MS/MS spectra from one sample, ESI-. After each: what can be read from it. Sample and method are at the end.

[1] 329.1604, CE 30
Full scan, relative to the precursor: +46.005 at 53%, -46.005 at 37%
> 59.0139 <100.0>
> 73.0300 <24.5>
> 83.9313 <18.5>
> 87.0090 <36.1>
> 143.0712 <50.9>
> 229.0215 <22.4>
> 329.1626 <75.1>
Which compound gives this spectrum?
Tentative formulas, best first: C16H25O7- (62% of fragment height). Assuming C16H25O7-: fragment formulas: 143.0712 C7H11O3-, 87.0090 C3H3O3-, 73.0300 C3H5O2-, 59.0139 C2H3O2-. Eluted at 245 s.

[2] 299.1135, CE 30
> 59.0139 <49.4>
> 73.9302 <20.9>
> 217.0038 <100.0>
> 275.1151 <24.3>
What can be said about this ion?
Ion formula probably C14H19O7-. A better scan would help confirm this. The spectrum may be mixed. Eluted at 245 s.

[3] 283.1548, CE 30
> 57.0342 <76.1> C3H5O-
> 83.0502 <100.0> C5H7O-
> 97.0651 <75.7> C6H9O-
> 134.9034 <66.8>
> 195.7716 <79.0>
> 239.2045 <68.2>
What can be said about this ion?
Ion formula C15H23O5-; adduct and structure open. A better scan would help confirm this. The spectrum may be mixed. Eluted at 246 s.

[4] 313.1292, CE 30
> 59.0138 <100.0> C2H3O2-
> 91.0223 <56.3>
> 267.8976 <18.5>
Which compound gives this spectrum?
Ion formula probably C15H21O7-. This ion alone may not settle the call. The spectrum may be mixed. Eluted at 246 s.

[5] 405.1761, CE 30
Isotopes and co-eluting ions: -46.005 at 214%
> 59.0137 <100.0> C2H3O2-
> 61.9884 <52.5>
> 87.0081 <21.5> C3H3O3-
Best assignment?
Ion formula probably C18H29O10-. Eluted at 246 s.

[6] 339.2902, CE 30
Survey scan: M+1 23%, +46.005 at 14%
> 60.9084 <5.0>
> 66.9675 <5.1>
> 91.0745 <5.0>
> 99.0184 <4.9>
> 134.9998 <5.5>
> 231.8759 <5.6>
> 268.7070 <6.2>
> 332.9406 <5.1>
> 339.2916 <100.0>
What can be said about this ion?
Ion formula probably C21H39O3-. Eluted at 247 s.

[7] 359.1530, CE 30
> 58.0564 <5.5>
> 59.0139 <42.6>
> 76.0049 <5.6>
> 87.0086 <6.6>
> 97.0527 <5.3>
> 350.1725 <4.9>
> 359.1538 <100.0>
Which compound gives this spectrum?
Ion formula probably C17H25O8-. What was isolated is the M+2 isotope of that ion. The spectrum may be mixed. Eluted at 247 s.

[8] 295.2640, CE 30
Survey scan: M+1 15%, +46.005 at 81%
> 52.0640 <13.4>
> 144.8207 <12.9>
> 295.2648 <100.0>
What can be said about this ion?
Ion formula probably C19H35O2-. A better scan would help confirm this. Eluted at 247 s.

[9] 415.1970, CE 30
> 59.0138 <100.0> C2H3O2-
> 87.0089 <26.5> C3H3O3-
> 143.0719 <20.5> C7H11O3-
> 181.7811 <13.7>
> 245.2761 <15.1>
> 360.6588 <14.4>
What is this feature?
Ion formula probably C20H31O9-. The spectrum may be mixed. Eluted at 247 s.

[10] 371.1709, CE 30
> 59.0137 <100.0> C2H3O2-
> 87.0088 <85.5> C3H3O3-
> 90.9194 <44.8>
> 149.9073 <40.4>
> 234.1449 <52.4>
Best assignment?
Ion formula probably C18H27O8-. A better scan would help confirm this. The spectrum may be mixed. Eluted at 247 s.

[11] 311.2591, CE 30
> 56.8964 <16.5>
> 59.0142 <20.3> C2H3O2-
> 311.2607 <100.0> precursor
Identity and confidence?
Ion formula C19H35O3-; adduct and structure open. A better scan would help confirm this. The spectrum may be mixed. Eluted at 247 s.

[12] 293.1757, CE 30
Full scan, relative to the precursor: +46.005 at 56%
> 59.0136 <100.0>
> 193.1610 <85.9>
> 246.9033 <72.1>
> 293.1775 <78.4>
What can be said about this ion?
Ion formula C17H25O4-; adduct and structure open. Eluted at 248 s.

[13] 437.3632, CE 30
> 59.0136 <20.6> C2H3O2-
> 61.9884 <22.6>
> 73.0295 <18.3> C3H5O2-
> 437.3659 <100.0> precursor
What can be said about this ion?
Ion formula probably C27H49O4-. This ion alone may not settle the call. The spectrum may be mixed. Eluted at 248 s.

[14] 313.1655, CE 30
> 58.9000 <15.5>
> 59.0137 <100.0> C2H3O2-
> 87.0086 <23.4> C3H3O3-
> 91.0222 <47.8>
> 150.0698 <14.5>
> 191.0002 <15.1>
> 217.2177 <15.8>
> 313.1673 <36.9> precursor
What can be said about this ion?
Ion formula probably C16H25O6-. A better scan would help confirm this. The spectrum may be mixed. Eluted at 248 s.

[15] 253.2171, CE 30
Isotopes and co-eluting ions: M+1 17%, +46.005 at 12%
> 97.0804 <3.3>
> 120.1033 <3.2>
> 137.0276 <3.2>
> 209.1540 <17.9> C13H21O2-
> 253.2173 <100.0> precursor
Identity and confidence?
Ion C16H29O2-, likely [M-H]- of C16H30O2; structure open. Eluted at 248 s.

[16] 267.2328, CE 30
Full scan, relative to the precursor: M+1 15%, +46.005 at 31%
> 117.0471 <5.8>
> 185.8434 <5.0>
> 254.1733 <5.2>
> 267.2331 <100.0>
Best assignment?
Ion formula C17H31O2-; adduct and structure open. A better scan would help confirm this. Eluted at 248 s.

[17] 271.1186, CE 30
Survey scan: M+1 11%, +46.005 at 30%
> 59.0138 <53.6> C2H3O2-
> 87.0088 <40.8> C3H3O3-
> 250.9316 <31.5>
> 271.1201 <100.0> precursor
Annotation?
Ion formula probably C13H19O6-. Eluted at 248 s.

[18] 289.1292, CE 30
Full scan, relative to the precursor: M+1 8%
> 59.0138 <100.0> C2H3O2-
> 97.0299 <10.3> C5H5O2-
> 113.0602 <12.8> C6H9O2-
> 228.9754 <15.4>
> 265.7570 <10.5>
> 289.1283 <14.2> precursor
Annotation?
Ion formula probably C13H21O7-. Eluted at 248 s.

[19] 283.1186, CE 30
> 57.0344 <100.0> C3H5O-
> 83.0502 <93.4> C5H7O-
> 99.0442 <64.5> C5H7O2-
What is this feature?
Ion formula C14H19O6-; adduct and structure open. A better scan would help confirm this. The spectrum may be mixed. Eluted at 248 s.

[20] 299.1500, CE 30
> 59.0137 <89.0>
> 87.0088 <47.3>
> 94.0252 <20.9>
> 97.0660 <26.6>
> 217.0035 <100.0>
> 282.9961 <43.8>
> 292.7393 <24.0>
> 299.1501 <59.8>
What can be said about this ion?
Ion formula probably C15H23O6-. A better scan would help confirm this. The spectrum may be mixed. Eluted at 248 s.

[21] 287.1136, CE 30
> 59.0138 <100.0> C2H3O2-
> 99.0452 <7.6> C5H7O2-
> 180.0154 <8.3>
> 194.2002 <7.5>
> 227.9733 <8.7>
> 287.1145 <14.9> precursor
Which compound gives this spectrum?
Ion formula C13H19O7-; adduct and structure open. A better scan would help confirm this. The spectrum may be mixed. Eluted at 249 s.

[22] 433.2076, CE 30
> 50.0807 <16.9>
> 59.0139 <100.0> C2H3O2-
> 99.0452 <23.4> C5H7O2-
> 158.9775 <16.3> CH3O9-
> 244.9770 <23.2>
What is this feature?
Ion formula probably C20H33O10-. The spectrum may be mixed. Eluted at 249 s.

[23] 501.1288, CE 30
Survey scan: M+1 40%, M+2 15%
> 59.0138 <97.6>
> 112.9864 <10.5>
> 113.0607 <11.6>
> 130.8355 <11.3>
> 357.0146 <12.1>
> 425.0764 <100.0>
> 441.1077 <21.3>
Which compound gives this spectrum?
Tentative formulas, best first: C19H25N4O10S- (83% of fragment height). Losses from the precursor: C2H4O2 to 441.1077. Eluted at 249 s.

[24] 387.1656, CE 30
> 59.0138 <100.0> C2H3O2-
> 141.0170 <33.9>
> 143.0717 <26.5> C7H11O3-
> 175.0023 <19.3>
Best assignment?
Ion formula probably C18H27O9-. The spectrum may be mixed. Eluted at 249 s.

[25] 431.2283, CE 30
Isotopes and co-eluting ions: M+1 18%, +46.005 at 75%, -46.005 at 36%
> 59.0139 <100.0> C2H3O2-
> 87.0085 <35.7> C3H3O3-
> 143.0719 <27.8> C7H11O3-
> 143.1407 <26.6>
> 210.9142 <25.7>
> 216.0254 <31.0>
> 255.2327 <32.5> C16H31O2-
What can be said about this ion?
Ion formula C21H35O9-; adduct and structure open. A better scan would help confirm this. Eluted at 249 s.

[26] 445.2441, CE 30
> 59.0140 <100.0> C2H3O2-
> 84.8724 <18.3>
> 87.0087 <30.3> C3H3O3-
> 113.0612 <20.6> C6H9O2-
> 221.0028 <19.8>
> 292.1370 <20.5>
> 348.1774 <23.7>
What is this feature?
Ion formula probably C22H37O9-. The spectrum may be mixed. Eluted at 249 s.

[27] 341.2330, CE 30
> 51.9576 <26.1>
> 59.0137 <44.7> C2H3O2-
> 87.0087 <28.8> C3H3O3-
> 120.0163 <26.6>
> 127.0406 <29.6> C6H7O3-
> 136.0188 <27.2>
> 341.2352 <100.0> precursor
Identity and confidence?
Ion formula probably C19H33O5-. The spectrum may be mixed. Eluted at 249 s.

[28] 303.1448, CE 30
> 59.0139 <100.0> C2H3O2-
> 74.8852 <20.5>
> 87.0086 <46.2> C3H3O3-
> 110.8599 <16.7>
> 113.0611 <20.1> C6H9O2-
> 259.2430 <39.5>
Annotation?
Ion formula probably C14H23O7-. A better scan would help confirm this. The spectrum may be mixed. Eluted at 249 s.

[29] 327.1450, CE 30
> 59.0138 <100.0> C2H3O2-
> 78.0999 <30.2>
> 83.9703 <31.2>
> 87.0082 <39.7> C3H3O3-
> 107.8645 <30.6>
> 250.3110 <33.5>
> 327.1440 <51.0> precursor
Best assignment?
Ion formula probably C16H23O7-. A better scan would help confirm this. The spectrum may be mixed. Eluted at 249 s.

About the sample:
Species: Caenorhabditis elegans
MS platform: Thermo Orbitrap ID-X Tribrid
Preparation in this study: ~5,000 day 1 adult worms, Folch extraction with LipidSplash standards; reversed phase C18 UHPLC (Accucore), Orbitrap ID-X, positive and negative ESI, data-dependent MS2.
Genotype: osm-8(dr170) mutant
Method: negative mode lipidomics, C18
Medium: NGM plates with OP50, 51 mM NaCl
Time: day 1 adult
Material: whole worms (day 1 adults)
Project: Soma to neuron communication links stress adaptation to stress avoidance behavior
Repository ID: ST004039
